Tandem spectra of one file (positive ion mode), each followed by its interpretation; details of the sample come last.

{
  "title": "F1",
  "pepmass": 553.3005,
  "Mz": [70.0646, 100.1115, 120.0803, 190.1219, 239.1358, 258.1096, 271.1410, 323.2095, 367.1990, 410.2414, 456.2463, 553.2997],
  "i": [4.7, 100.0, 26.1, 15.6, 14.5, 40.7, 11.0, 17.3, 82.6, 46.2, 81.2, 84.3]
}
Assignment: Small ions: 120.0803 C8H10N+, 100.1115 C6H14N+. Often a marker: 120.0803 (phenylalanine immonium); isomers are possible. Retention 529 s.

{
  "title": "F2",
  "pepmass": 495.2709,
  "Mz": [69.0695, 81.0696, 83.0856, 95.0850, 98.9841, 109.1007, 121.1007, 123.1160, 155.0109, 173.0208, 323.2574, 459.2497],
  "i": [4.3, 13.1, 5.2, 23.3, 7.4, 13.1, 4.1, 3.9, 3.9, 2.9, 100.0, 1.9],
  "annotation": ["C5H9+", "C6H9+", "C6H11+", "C7H11+", "H4O4P+", "C8H13+", "C9H13+", "", "", "", "C20H35O3+ (loss of C3H9O6P)", ""]
}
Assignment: Tentatively the lipid LPG 17:2 (C23H43O9P, [M+H]+). Retention 585 s.

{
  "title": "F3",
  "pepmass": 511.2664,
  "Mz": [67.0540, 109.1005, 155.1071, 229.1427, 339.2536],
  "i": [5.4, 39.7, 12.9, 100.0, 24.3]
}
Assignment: Small ions: 109.1005 C8H13+, 67.0540 C5H7+. Retention 608 s.

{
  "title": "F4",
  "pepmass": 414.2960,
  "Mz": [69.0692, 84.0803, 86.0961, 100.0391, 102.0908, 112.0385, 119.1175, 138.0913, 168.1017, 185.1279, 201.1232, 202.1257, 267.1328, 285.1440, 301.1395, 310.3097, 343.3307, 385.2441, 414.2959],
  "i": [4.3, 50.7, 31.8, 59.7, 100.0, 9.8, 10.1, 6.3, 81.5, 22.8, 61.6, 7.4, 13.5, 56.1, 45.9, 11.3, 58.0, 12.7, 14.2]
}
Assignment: Tentative formulas, best first: C21H40N3O5+ 0.65. Top candidate: [M+H]+ of C21H39N3O5. Under C21H40N3O5+: peaks explained: 310.3097 C20H40NO+, 285.1440 C13H21N2O5+, 201.1232 C9H17N2O3+, 185.1279 C9H17N2O2+, 168.1017 C9H14NO2+, 138.0913 C8H12NO+, 119.1175 C5H15N2O+, 112.0385 C5H6NO2+, 102.0908 C5H12NO+, 100.0391 C4H6NO2+, 86.0961 C5H12N+, 84.0803 C5H10N+, 69.0692 C5H9+. Retention 766 s.

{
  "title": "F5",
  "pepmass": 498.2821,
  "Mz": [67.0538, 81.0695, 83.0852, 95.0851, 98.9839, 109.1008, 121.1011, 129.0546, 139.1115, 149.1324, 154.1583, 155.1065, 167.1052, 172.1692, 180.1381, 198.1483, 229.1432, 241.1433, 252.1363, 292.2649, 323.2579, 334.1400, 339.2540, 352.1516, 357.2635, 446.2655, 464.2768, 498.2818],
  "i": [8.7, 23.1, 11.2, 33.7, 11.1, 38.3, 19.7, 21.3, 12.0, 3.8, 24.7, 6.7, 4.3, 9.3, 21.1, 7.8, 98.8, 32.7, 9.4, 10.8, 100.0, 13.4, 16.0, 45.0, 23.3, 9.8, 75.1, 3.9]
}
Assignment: Tentative formulas, best first: C27H41NNaO6+ 0.13. Mass differences fit C2H8NO4P to 357.2635. Small ions: 172.1692 C10H22NO+, 155.1065 C9H15O2+, 154.1583 C10H20N+, 139.1115 C9H15O+, 129.0546 C6H9O3+, 121.1011 C9H13+, 109.1008 C8H13+, 95.0851 C7H11+, 83.0852 C6H11+, 81.0695 C6H9+, 67.0538 C5H7+. Retention 620 s.

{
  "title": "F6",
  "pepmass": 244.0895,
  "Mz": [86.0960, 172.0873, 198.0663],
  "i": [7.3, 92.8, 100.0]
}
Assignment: Likely lumichrome, Cc1cc2nc3[nH]c(=O)[nH]c(=O)c3nc2cc1C or a close isomer (C12H10N4O2, [M+H]+). The selected precursor is its M+1 isotope peak. Retention 380 s.

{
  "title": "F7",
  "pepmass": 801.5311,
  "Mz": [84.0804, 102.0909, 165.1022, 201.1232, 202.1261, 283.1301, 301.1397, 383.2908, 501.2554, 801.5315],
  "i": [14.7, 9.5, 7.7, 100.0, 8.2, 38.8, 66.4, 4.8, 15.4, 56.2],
  "annotation": ["C5H10N+", "C5H12NO+", "C9H13N2O+", "C9H17N2O3+", "", "C14H15N6O+", "", "", "", "C39H73N6O11+ precursor"]
}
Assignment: Ion formula probably C39H73N6O11+. Retention 677 s.

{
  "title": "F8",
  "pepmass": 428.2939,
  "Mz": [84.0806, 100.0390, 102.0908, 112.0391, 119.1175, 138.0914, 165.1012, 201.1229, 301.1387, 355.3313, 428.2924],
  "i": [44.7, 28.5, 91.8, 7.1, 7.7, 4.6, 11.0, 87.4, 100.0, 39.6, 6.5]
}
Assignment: Small ions: 119.1175 C5H15N2O+, 112.0391 C5H6NO2+, 102.0908 C5H12NO+, 100.0390 C4H6NO2+, 84.0806 C5H10N+. Often a marker: 84.0806 (lysine or pipecolate immonium); isomers are possible. Retention 760 s.

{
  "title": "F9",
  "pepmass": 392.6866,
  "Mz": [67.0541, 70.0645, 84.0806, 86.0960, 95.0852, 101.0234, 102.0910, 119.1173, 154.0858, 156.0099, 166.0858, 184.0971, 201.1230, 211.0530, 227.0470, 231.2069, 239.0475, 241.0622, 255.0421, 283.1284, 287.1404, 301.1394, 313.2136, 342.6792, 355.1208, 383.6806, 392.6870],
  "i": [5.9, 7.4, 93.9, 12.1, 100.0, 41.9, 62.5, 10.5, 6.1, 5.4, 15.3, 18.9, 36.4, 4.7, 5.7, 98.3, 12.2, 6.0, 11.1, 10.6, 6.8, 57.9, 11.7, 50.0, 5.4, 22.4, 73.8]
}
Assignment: Small ions: 154.0858 C8H12NO2+, 119.1173 C5H15N2O+, 102.0910 C5H12NO+, 101.0234 C4H5O3+, 95.0852 C7H11+, 86.0960 C5H12N+, 84.0806 C5H10N+, 70.0645 C4H8N+, 67.0541 C5H7+. Often a marker: 84.0806 (lysine or pipecolate immonium); isomers are possible. Retention 470 s.

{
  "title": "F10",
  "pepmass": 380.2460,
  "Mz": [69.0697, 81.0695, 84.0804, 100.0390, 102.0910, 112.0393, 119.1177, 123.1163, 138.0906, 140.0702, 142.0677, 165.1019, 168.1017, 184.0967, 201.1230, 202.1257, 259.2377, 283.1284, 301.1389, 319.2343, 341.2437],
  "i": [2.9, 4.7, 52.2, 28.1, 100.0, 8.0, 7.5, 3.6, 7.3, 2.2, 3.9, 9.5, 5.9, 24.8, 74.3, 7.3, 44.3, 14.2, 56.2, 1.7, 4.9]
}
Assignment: Small ions: 168.1017 C9H14NO2+, 165.1019 C9H13N2O+, 138.0906 C8H12NO+, 119.1177 C5H15N2O+, 112.0393 C5H6NO2+, 102.0910 C5H12NO+, 100.0390 C4H6NO2+, 84.0804 C5H10N+. Often a marker: 84.0804 (lysine or pipecolate immonium); isomers are possible. Retention 567 s.

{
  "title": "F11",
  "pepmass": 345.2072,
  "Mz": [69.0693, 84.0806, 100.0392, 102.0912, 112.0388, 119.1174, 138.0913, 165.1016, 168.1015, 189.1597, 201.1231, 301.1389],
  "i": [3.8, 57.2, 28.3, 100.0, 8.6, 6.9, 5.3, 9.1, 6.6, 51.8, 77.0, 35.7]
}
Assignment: Small ions: 138.0913 C8H12NO+, 119.1174 C5H15N2O+, 112.0388 C5H6NO2+, 102.0912 C5H12NO+, 100.0392 C4H6NO2+, 84.0806 C5H10N+. Often a marker: 84.0806 (lysine or pipecolate immonium); isomers are possible. Retention 406 s.

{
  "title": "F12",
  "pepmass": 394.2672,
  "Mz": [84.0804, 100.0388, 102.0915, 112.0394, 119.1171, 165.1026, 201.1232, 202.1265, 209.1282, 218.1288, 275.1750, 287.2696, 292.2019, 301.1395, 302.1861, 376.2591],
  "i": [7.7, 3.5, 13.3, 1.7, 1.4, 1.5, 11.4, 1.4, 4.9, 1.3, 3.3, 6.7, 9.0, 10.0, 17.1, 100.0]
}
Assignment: Small ions: 102.0915 C5H12NO+, 84.0804 C5H10N+. Retention 630 s.

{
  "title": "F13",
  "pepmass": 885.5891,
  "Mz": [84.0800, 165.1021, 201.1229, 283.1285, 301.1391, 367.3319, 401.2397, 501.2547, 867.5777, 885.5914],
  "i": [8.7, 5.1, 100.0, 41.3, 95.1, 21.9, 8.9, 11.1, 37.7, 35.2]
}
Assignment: Mass differences fit H2O to 867.5777. Small ions: 165.1021 C9H13N2O+, 84.0800 C5H10N+. Retention 662 s.

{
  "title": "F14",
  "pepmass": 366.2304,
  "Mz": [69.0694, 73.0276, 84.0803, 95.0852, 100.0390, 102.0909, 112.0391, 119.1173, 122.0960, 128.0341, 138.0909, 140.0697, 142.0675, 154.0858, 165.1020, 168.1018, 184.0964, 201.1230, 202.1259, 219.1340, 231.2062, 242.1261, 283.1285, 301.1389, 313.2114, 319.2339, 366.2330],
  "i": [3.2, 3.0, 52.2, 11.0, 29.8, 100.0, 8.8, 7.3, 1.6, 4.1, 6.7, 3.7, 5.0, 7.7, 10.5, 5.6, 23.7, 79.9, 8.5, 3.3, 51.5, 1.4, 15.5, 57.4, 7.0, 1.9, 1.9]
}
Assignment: Small ions: 165.1020 C9H13N2O+, 154.0858 C8H12NO2+, 138.0909 C8H12NO+, 119.1173 C5H15N2O+, 112.0391 C5H6NO2+, 102.0909 C5H12NO+, 100.0390 C4H6NO2+, 95.0852 C7H11+, 84.0803 C5H10N+. Often a marker: 84.0803 (lysine or pipecolate immonium); isomers are possible. Retention 496 s.

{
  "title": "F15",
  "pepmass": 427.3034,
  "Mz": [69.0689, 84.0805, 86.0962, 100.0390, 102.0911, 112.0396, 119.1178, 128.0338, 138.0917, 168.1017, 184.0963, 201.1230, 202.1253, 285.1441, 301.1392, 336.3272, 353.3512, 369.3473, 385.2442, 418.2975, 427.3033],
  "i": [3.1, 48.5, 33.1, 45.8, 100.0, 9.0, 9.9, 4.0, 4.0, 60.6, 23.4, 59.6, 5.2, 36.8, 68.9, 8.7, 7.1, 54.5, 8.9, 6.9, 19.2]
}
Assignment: Small ions: 168.1017 C9H14NO2+, 119.1178 C5H15N2O+, 112.0396 C5H6NO2+, 102.0911 C5H12NO+, 100.0390 C4H6NO2+, 86.0962 C5H12N+, 84.0805 C5H10N+. Often a marker: 86.0962 (leucine or isoleucine immonium), 84.0805 (lysine or pipecolate immonium); isomers are possible. Retention 784 s.

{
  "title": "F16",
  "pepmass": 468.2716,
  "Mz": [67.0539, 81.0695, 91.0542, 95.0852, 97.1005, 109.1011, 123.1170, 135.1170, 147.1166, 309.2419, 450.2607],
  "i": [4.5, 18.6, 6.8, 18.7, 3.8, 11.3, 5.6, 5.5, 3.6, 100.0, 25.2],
  "annotation": ["C5H7+", "C6H9+", "C7H7+", "C7H11+", "", "C8H13+", "C9H15+", "C10H15+", "", "C19H33O3+ (loss of C2H10NO5P)", "C21H41NO7P+ (loss of H2O)"]
}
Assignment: Tentatively the lipid LPE 16:1;O (C21H42NO8P, [M+H]+). Retention 566 s.

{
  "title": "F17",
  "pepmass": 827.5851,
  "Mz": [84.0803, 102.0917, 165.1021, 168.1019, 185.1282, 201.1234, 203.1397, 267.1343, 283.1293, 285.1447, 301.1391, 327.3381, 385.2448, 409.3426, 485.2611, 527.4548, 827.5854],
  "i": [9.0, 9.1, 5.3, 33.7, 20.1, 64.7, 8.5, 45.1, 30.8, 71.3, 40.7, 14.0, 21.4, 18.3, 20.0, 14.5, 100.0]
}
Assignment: Small ions: 168.1019 C9H14NO2+, 165.1021 C9H13N2O+, 84.0803 C5H10N+. Retention 765 s.

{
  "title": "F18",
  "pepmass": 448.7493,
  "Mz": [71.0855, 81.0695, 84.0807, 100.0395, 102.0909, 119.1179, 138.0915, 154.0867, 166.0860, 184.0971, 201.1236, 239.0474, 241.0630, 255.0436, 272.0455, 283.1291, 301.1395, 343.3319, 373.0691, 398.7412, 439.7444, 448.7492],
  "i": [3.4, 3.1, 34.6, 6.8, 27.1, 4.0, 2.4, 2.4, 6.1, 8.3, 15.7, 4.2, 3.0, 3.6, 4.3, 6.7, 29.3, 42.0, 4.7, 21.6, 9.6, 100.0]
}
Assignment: Small ions: 166.0860 C9H12NO2+, 138.0915 C8H12NO+, 119.1179 C5H15N2O+, 102.0909 C5H12NO+, 100.0395 C4H6NO2+, 84.0807 C5H10N+, 81.0695 C6H9+, 71.0855 C5H11+. Often a marker: 84.0807 (lysine or pipecolate immonium); isomers are possible. Retention 772 s.

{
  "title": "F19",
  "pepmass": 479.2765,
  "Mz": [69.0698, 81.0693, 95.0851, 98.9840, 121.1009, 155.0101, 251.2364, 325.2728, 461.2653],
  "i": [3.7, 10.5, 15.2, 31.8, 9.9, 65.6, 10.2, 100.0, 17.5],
  "annotation": ["", "C6H9+", "C7H11+", "H4O4P+", "C9H13+", "C3H8O5P+", "C17H31O+", "C20H37O3+ (loss of C3H7O5P)", "C23H42O7P+ (loss of H2O)"]
}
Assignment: Ion formula probably C23H44O8P+. Retention 694 s.

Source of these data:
Species: Pleionea
Instrument: impact II
Preparation in this study: Cultures on agar or in broth extracted with 2:2:1 MeOH:EtOAc:H2O, wet or lyophilized; LC-MS/MS on a Bruker impact II QTOF.
Strain: CnH1-48
Medium: broth
Extract: Lyophilized
Study: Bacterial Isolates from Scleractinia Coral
